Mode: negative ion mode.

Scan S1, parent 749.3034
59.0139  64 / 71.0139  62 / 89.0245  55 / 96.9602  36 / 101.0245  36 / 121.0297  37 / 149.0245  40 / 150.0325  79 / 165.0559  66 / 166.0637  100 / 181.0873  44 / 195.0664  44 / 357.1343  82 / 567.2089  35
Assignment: Tentative composition C37H49O16-. Energy setting: 27.5.
Fragment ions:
- 59.0139 C2H3O2-
- 71.0139 C3H3O2-
- 89.0245 C3H5O3-
- 101.0245 C4H5O3-
- 121.0297 C7H5O2-
- 149.0245 C8H5O3-
- 150.0325 C8H6O3-•
- 165.0559 C9H9O3-
- 166.0637 C9H10O3-•
- 181.0873 C10H13O3-
- 195.0664 C10H11O4-
- 357.1343 C20H21O6-
- 567.2089 C27H35O13-

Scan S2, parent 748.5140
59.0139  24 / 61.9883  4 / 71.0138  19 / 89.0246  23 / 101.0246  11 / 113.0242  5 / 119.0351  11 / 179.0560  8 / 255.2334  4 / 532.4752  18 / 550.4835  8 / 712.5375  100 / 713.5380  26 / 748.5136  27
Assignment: Tentatively the lipid HexCer 34:2;O3 (C40H75NO9, [M+Cl]-). Energy setting: 27.5.
Fragment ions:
- 59.0139 C2H3O2-
- 71.0138 C3H3O2-
- 89.0246 C3H5O3-
- 101.0246 C4H5O3-
- 113.0242 C5H5O3-
- 119.0351 C4H7O4-
- 179.0560 C6H11O6-
- 532.4752 C34H62NO3-
- 712.5375 C40H74NO9- loss of HCl
- 748.5136 precursor

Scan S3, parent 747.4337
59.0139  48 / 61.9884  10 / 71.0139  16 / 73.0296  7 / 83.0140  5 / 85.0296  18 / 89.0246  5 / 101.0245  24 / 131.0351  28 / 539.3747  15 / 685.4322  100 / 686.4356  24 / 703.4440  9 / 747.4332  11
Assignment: Tentative composition C41H63O12-. Energy setting: 27.5.
Fragment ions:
- 59.0139 C2H3O2-
- 71.0139 C3H3O2-
- 73.0296 C3H5O2-
- 83.0140 C4H3O2-
- 85.0296 C4H5O2-
- 89.0246 C3H5O3-
- 101.0245 C4H5O3-
- 131.0351 C5H7O4-
- 539.3747 C34H51O5-
- 685.4322 C40H61O9- loss of CH2O3
- 703.4440 C40H63O10- loss of CO2
- 747.4332 precursor

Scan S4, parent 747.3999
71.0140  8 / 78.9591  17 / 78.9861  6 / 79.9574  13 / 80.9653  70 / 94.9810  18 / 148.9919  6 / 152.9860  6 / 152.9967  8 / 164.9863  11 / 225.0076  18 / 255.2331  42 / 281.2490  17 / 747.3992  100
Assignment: By mass alone: 71.0140 C3H3O2-. Tentative formulas, best first: C37H63O13S- 0.37. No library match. Energy setting: 27.5.

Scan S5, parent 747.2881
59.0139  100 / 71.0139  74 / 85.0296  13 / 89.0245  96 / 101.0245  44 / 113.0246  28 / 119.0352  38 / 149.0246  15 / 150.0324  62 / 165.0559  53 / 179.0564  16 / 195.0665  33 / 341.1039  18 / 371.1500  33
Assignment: Tentative composition C37H47O16-. Energy setting: 27.5.
Fragment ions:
- 59.0139 C2H3O2-
- 71.0139 C3H3O2-
- 85.0296 C4H5O2-
- 89.0245 C3H5O3-
- 101.0245 C4H5O3-
- 113.0246 C5H5O3-
- 119.0352 C4H7O4-
- 149.0246 C8H5O3-
- 150.0324 C8H6O3-•
- 165.0559 C9H9O3-
- 179.0564 C6H11O6-
- 195.0665 C10H11O4-
- 341.1039 C19H17O6-
- 371.1500 C21H23O6-

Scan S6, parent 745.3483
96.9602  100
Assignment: Tentative composition C36H57O14S-. Energy setting: 27.5.
Fragment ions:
- 96.9602 HO4S-

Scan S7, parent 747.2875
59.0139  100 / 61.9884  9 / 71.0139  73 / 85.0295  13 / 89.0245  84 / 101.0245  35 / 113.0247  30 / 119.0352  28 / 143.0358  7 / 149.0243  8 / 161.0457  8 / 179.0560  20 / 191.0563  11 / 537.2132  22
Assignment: Tentative composition C37H47O16-. Energy setting: 27.5.
Fragment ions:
- 59.0139 C2H3O2-
- 71.0139 C3H3O2-
- 85.0295 C4H5O2-
- 89.0245 C3H5O3-
- 101.0245 C4H5O3-
- 113.0247 C5H5O3-
- 119.0352 C4H7O4-
- 143.0358 C6H7O4-
- 149.0243 C8H5O3-
- 161.0457 C6H9O5-
- 179.0560 C6H11O6-
- 191.0563 C7H11O6-
- 537.2132 C30H33O9-

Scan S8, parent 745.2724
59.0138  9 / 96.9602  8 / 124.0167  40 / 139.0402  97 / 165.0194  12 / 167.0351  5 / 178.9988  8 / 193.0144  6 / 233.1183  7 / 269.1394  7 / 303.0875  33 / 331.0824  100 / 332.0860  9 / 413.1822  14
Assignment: Tentative formulas, best first: C37H45O16- 0.75; C38H41N4O12- 0.13. Top candidate: [M-H]- of C37H46O16. If C37H45O16-: assigned ions: 413.1822 C20H29O9-, 331.0824 C17H15O7-, 303.0875 C16H15O6-, 269.1394 C14H21O5-, 233.1183 C14H17O3-, 193.0144 C9H5O5-, 167.0351 C8H7O4-, 165.0194 C8H5O4-, 139.0402 C7H7O3-, 59.0138 C2H3O2-. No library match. Energy setting: 27.5.

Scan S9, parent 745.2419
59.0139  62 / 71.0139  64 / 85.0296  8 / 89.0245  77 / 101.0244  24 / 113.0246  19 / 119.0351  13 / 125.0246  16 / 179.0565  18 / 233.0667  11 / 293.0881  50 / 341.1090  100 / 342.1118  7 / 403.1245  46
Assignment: Tentative formulas, best first: C29H45O22- 0.83. If C29H45O22-: fragments: 403.1245 C17H23O11-, 341.1090 C12H21O11-, 293.0881 C11H17O9-, 233.0667 C9H13O7-, 179.0565 C6H11O6-, 125.0246 C6H5O3-, 119.0351 C4H7O4-, 113.0246 C5H5O3-, 101.0244 C4H5O3-, 89.0245 C3H5O3-, 85.0296 C4H5O2-, 71.0139 C3H3O2-, 59.0139 C2H3O2-. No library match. Energy setting: 27.5.

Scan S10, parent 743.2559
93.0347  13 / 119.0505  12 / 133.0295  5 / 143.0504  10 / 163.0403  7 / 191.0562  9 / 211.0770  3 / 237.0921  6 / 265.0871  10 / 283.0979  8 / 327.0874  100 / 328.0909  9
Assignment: Tentative formulas, best first: C37H43O16- 0.88. Top candidate: [M-H]- of C37H44O16. If C37H43O16-: assigned ions: 327.0874 C18H15O6-, 283.0979 C17H15O4-, 265.0871 C17H13O3-, 237.0921 C16H13O2-, 191.0562 C7H11O6-, 163.0403 C9H7O3-, 143.0504 C10H7O-, 133.0295 C8H5O2-, 119.0505 C8H7O-, 93.0347 C6H5O-. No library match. Energy setting: 27.5.

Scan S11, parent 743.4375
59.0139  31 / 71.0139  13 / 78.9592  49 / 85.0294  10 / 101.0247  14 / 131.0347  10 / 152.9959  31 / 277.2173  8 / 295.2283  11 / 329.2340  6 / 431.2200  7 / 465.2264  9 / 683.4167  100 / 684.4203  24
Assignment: Tentative composition C42H63O11-. Energy setting: 27.5.
Fragment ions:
- 59.0139 C2H3O2-
- 71.0139 C3H3O2-
- 85.0294 C4H5O2-
- 101.0247 C4H5O3-
- 131.0347 C5H7O4-
- 277.2173 C18H29O2-
- 295.2283 C18H31O3-
- 329.2340 C18H33O5-
- 683.4167 C40H59O9- loss of C2H4O2

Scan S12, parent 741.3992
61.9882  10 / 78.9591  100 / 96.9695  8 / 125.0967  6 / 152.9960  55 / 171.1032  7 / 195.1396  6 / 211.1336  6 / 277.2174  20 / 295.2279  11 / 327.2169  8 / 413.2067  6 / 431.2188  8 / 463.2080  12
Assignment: Tentative composition C38H62O12P-. Energy setting: 27.5.
Fragment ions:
- 78.9591 O3P-
- 96.9695 H2O4P-
- 125.0967 C8H13O-
- 152.9960 C3H6O5P-
- 171.1032 C9H15O3-
- 195.1396 C12H19O2-
- 211.1336 C12H19O3-
- 277.2174 C18H29O2-
- 295.2279 C18H31O3-

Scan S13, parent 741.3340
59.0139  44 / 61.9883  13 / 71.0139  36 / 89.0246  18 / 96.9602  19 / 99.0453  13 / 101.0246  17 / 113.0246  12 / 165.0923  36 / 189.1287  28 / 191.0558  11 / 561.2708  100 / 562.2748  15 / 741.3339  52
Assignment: Tentative composition C36H53O16-. Energy setting: 27.5.
Fragment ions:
- 59.0139 C2H3O2-
- 71.0139 C3H3O2-
- 89.0246 C3H5O3-
- 99.0453 C5H7O2-
- 101.0246 C4H5O3-
- 113.0246 C5H5O3-
- 165.0923 C10H13O2-
- 189.1287 C13H17O-
- 191.0558 C7H11O6-
- 561.2708 C30H41O10-
- 741.3339 precursor

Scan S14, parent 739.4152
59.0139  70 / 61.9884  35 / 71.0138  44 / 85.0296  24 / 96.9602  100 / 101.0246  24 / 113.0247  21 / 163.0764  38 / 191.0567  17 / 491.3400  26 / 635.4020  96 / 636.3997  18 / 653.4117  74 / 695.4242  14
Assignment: Tentative composition C35H63O16-. Energy setting: 27.5.
Fragment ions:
- 59.0139 C2H3O2-
- 71.0138 C3H3O2-
- 85.0296 C4H5O2-
- 101.0246 C4H5O3-
- 113.0247 C5H5O3-
- 163.0764 C10H11O2-
- 191.0567 C7H11O6-
- 635.4020 C32H59O12-
- 653.4117 C32H61O13- loss of C3H2O3
- 695.4242 C34H63O14- loss of CO2

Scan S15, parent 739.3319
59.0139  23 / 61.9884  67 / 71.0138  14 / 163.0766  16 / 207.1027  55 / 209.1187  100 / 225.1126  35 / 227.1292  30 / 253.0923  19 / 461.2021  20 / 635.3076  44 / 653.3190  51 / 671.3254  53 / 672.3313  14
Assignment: By mass alone: 71.0138 C3H3O2-, 59.0139 C2H3O2-. No confident formula. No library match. Energy setting: 27.5.

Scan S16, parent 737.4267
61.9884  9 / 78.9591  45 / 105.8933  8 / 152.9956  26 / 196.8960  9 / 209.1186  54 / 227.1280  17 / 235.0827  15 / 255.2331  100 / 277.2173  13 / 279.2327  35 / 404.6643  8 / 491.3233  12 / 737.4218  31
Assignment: Tentative composition C36H66O13P-. Energy setting: 27.5.
Fragment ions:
- 78.9591 O3P-
- 152.9956 C3H6O5P-
- 209.1186 C12H17O3-
- 235.0827 C9H15O7-
- 255.2331 C16H31O2-
- 277.2173 C18H29O2-
- 279.2327 C18H31O2-
- 491.3233 C25H47O9-
- 737.4218 precursor

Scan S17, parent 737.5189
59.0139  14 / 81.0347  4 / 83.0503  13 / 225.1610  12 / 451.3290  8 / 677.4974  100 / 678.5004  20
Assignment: By mass alone: 83.0503 C5H7O-, 59.0139 C2H3O2-. No confident formula. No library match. Energy setting: 27.5.

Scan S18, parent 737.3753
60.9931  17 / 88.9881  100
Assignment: Tentative composition C38H57O14-. Energy setting: 27.5.
Fragment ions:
- 60.9931 CHO3-
- 88.9881 C2HO4-

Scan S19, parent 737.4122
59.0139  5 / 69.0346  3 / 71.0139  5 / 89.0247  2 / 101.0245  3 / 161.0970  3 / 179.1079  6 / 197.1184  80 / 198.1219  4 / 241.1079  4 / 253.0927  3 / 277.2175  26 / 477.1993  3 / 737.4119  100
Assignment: Likely formula C39H62O13 ([M-H]-, ion C39H61O13-). Energy setting: 27.5.
Fragment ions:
- 59.0139 C2H3O2-
- 71.0139 C3H3O2-
- 161.0970 C11H13O-
- 179.1079 C11H15O2-
- 197.1184 C11H17O3-
- 241.1079 C12H17O5-
- 277.2175 C18H29O2-
- 737.4119 precursor

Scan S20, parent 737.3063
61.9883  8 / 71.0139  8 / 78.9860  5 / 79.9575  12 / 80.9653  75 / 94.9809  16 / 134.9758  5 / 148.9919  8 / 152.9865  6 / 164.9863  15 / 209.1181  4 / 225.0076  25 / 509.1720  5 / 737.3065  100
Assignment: Tentative composition C33H53O16S-. Energy setting: 27.5.
Fragment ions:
- 71.0139 C3H3O2-
- 78.9860 CH3O2S-
- 80.9653 HO3S-
- 94.9809 CH3O3S-
- 134.9758 C3H3O4S-
- 148.9919 C4H5O4S-
- 152.9865 C3H5O5S-
- 164.9863 C4H5O5S-
- 209.1181 C12H17O3-
- 225.0076 C6H9O7S-
- 509.1720 C21H33O12S-
- 737.3065 precursor

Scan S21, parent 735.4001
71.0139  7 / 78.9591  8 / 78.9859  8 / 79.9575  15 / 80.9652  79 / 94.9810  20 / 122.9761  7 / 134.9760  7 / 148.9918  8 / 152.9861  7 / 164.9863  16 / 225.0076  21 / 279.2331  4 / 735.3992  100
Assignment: Likely formula C36H64O13S ([M-H]-, ion C36H63O13S-). Likely class: Glycerolipids. Energy setting: 27.5.
Fragment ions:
- 71.0139 C3H3O2-
- 78.9859 CH3O2S-
- 80.9652 HO3S-
- 94.9810 CH3O3S-
- 122.9761 C2H3O4S-
- 134.9760 C3H3O4S-
- 148.9918 C4H5O4S-
- 152.9861 C3H5O5S-
- 164.9863 C4H5O5S-
- 225.0076 C6H9O7S-
- 279.2331 C18H31O2-
- 735.3992 precursor

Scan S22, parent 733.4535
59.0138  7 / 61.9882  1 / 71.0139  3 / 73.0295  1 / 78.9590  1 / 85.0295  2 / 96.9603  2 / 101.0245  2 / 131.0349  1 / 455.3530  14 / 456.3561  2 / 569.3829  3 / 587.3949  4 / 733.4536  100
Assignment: [M-H]- of C41H66O11; probably beta-Hederin, CC1OC(OC2C(OC3CCC4(C)C(CCC5(C)C4CC=C4C6CC(C)(C)CCC6(C(=O)O)CCC45C)C3(C)C)OCC(O)C2O)C(O)C(O)C1O or a near isomer. Likely class: Prenol lipids. Energy setting: 27.5.
Chance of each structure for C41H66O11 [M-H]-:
- 74% beta-Hederin, CC1OC(OC2C(OC3CCC4(C)C(CCC5(C)C4CC=C4C6CC(C)(C)CCC6(C(=O)O)CCC45C)C3(C)C)OCC(O)C2O)C(O)C(O)C1O
- 4% CC1OC(OC2C(O)COC(OC3CCC4(C)C(CCC5(C)C4CC=C4C6CC(C)(C)CCC6(C(=O)O)CCC45C)C3(C)C)C2O)C(O)C(O)C1O
- 22% not listed
Fragment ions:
- 59.0138 C2H3O2-
- 71.0139 C3H3O2-
- 73.0295 C3H5O2-
- 85.0295 C4H5O2-
- 101.0245 C4H5O3-
- 131.0349 C5H7O4-
- 455.3530 C30H47O3-
- 587.3949 C35H55O7-
- 733.4536 precursor

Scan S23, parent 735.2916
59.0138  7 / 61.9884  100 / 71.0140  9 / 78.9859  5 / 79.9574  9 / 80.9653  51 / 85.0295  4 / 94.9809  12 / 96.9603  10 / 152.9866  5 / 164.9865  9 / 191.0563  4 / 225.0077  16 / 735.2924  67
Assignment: By mass alone: 71.0140 C3H3O2-, 59.0138 C2H3O2-. No confident formula. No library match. Energy setting: 27.5.

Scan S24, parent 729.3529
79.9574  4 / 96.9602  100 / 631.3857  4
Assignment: Tentative formulas, best first: C36H57O13S- 0.18. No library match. Energy setting: 27.5.

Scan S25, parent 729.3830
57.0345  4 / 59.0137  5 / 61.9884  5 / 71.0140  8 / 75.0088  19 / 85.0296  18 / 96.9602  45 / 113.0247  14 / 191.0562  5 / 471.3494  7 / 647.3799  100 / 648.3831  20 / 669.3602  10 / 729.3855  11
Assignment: By mass alone: 113.0247 C5H5O3-, 85.0296 C4H5O2-, 75.0088 C2H3O3-, 71.0140 C3H3O2-. No confident formula. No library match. Energy setting: 27.5.

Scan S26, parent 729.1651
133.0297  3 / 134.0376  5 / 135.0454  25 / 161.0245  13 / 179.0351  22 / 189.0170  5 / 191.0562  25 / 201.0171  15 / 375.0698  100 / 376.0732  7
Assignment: Tentative formulas, best first: C27H38O21P- 0.53. Top candidate: [M-H]- of C27H39O21P. If C27H38O21P-: peaks explained: 375.0698 C11H20O12P-, 201.0171 C4H10O7P-, 191.0562 C7H11O6-, 189.0170 C3H10O7P-, 179.0351 C9H7O4-, 161.0245 C9H5O3-, 135.0454 C8H7O2-. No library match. Energy setting: 27.5.

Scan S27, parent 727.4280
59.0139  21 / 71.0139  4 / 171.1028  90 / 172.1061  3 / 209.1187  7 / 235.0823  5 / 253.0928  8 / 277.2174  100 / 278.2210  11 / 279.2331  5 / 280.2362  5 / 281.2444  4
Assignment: By mass alone: 171.1028 C9H15O3-, 59.0139 C2H3O2-. No confident formula. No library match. Energy setting: 27.5.

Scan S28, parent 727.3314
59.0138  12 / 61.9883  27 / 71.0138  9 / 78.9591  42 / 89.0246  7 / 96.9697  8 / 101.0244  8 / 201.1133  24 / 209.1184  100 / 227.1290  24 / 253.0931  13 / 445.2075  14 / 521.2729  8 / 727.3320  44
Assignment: By mass alone: 101.0244 C4H5O3-, 89.0246 C3H5O3-, 71.0138 C3H3O2-, 59.0138 C2H3O2-. No confident formula. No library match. Energy setting: 27.5.

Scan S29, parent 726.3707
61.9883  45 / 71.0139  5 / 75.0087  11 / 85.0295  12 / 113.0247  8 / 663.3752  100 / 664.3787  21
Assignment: By mass alone: 113.0247 C5H5O3-, 85.0295 C4H5O2-, 75.0087 C2H3O3-, 71.0139 C3H3O2-. No confident formula. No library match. Energy setting: 27.5.

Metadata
Species named by the depositors: Ilex latifolia
Mass spectrometer: Q Exactive
Data set: Reference metabolome of Ilex latifolia, several tissues, redundant spectra removed
